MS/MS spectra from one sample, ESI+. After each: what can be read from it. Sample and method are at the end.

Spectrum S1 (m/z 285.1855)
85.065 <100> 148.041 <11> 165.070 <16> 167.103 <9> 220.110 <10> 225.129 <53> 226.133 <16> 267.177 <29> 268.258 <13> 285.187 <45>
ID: Best ion formula, uncertain: C19H25O2+. RT 5.3 min.

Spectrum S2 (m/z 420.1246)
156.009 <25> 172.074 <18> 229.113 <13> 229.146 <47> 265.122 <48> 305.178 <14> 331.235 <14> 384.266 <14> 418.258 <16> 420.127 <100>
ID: No annotation. RT 4.7 min.

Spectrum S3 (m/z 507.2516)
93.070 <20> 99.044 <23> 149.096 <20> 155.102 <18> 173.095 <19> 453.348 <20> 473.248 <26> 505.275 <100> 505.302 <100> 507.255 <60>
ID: By mass alone: 149.096 C10H13O+, 99.044 C5H7O2+, 93.070 C7H9+. RT 4.1 min.

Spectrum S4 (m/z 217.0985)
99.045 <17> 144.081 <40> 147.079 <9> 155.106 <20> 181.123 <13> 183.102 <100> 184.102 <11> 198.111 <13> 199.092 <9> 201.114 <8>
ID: By mass alone: 155.106 C9H15O2+, 144.081 C10H10N+. RT 1.5 min.

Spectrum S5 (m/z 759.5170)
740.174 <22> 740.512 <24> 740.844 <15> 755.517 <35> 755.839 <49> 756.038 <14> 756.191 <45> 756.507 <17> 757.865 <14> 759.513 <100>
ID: No confident match or formula. RT 10.2 min.

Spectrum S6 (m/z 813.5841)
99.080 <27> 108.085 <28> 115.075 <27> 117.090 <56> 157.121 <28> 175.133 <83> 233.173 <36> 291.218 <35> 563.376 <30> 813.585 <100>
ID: By mass alone: 99.080 C6H11O+. RT 8.5 min.

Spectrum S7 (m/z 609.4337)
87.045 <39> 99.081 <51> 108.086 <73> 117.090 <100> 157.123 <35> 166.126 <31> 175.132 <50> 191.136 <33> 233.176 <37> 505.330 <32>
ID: By mass alone: 157.123 C9H17O2+, 99.081 C6H11O+. RT 8.9 min.

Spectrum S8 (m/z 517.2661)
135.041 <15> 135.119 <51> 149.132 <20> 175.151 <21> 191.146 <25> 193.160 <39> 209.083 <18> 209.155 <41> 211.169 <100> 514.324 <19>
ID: Precursor loses C12H20O10 to 193.160. By mass alone: 149.132 C11H17+. RT 3.2 min.

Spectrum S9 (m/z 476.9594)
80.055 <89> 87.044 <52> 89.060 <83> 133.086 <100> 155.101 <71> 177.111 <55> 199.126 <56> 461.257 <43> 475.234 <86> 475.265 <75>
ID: By mass alone: 133.086 C6H13O3+, 87.044 C4H7O2+. RT 3.6 min.

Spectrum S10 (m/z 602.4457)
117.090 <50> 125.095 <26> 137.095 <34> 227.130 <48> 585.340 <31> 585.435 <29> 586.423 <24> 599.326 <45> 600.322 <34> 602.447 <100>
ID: No confident match or formula. RT 4.6 min.

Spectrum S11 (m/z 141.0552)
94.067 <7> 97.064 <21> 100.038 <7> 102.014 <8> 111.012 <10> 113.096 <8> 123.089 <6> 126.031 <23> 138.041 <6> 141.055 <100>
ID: Best ion formula, uncertain: C7H9O3+. This scan alone may not settle the call. RT 1.6 min.

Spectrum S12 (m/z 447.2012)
133.065 <100> [C9H9O+] 151.073 <12> [C7H9N3O+•] 191.104 <13> 259.144 <13> [C15H19N2O2+] 271.209 <14> 297.129 <12> 429.189 <14> 429.241 <12> 445.261 <12> 447.195 <12>
ID: Likely formula C25H26N4O4 ([M+H]+, ion C25H27N4O4+). This scan alone may not settle the call. RT 4.4 min.

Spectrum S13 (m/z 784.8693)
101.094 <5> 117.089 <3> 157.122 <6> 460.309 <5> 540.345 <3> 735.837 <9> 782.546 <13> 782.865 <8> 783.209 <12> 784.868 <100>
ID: By mass alone: 157.122 C9H17O2+. RT 9.9 min.

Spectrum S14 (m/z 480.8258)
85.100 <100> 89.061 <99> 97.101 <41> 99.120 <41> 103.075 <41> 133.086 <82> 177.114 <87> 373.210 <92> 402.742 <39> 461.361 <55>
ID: By mass alone: 133.086 C6H13O3+, 97.101 C7H13+. RT 6.0 min.
